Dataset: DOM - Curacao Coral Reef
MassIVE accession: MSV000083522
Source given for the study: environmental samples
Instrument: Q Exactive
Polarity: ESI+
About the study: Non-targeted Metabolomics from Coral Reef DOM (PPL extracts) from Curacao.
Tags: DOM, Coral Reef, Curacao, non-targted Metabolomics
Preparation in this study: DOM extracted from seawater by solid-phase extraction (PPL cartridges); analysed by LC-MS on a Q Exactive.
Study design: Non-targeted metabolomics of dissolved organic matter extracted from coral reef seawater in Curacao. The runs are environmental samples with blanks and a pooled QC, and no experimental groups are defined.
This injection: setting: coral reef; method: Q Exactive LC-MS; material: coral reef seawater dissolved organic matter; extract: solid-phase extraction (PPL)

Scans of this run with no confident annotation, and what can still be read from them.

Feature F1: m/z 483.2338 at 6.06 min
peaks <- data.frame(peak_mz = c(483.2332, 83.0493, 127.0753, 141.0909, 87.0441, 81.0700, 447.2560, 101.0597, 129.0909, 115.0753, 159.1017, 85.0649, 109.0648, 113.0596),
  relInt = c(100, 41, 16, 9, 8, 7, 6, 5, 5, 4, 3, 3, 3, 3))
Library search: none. Formula candidates: C23H35N2O9+ (95% of fragment height). Neutral losses: HCl to 447.2560. By mass alone: 159.1017 C8H15O3+, 141.0909 C8H13O2+, 129.0909 C7H13O2+, 127.0753 C7H11O2+, 115.0753 C6H11O2+, 113.0596 C6H9O2+, 109.0648 C7H9O+, 101.0597 C5H9O2+, 87.0441 C4H7O2+, 85.0649 C5H9O+, 83.0493 C5H7O+, 81.0700 C6H9+.

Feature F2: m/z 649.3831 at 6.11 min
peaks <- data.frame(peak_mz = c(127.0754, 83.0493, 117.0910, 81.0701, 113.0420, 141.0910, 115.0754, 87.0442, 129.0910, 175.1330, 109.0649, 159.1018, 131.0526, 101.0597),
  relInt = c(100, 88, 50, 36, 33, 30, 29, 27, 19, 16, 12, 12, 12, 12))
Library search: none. Formula: undetermined. By mass alone: 159.1018 C8H15O3+, 141.0910 C8H13O2+, 129.0910 C7H13O2+, 127.0754 C7H11O2+, 117.0910 C6H13O2+, 115.0754 C6H11O2+, 109.0649 C7H9O+, 101.0597 C5H9O2+, 87.0442 C4H7O2+, 83.0493 C5H7O+, 81.0701 C6H9+.

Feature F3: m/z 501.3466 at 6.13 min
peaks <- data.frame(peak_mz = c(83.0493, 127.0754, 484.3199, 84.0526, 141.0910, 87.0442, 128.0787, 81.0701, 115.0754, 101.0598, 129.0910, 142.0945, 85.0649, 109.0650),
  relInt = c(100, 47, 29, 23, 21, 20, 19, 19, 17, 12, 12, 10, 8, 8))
C23H50NO10+; most likely C23H46O10 as [M+NH4]+. No structure assigned. The selected precursor is its M+1 isotope peak.
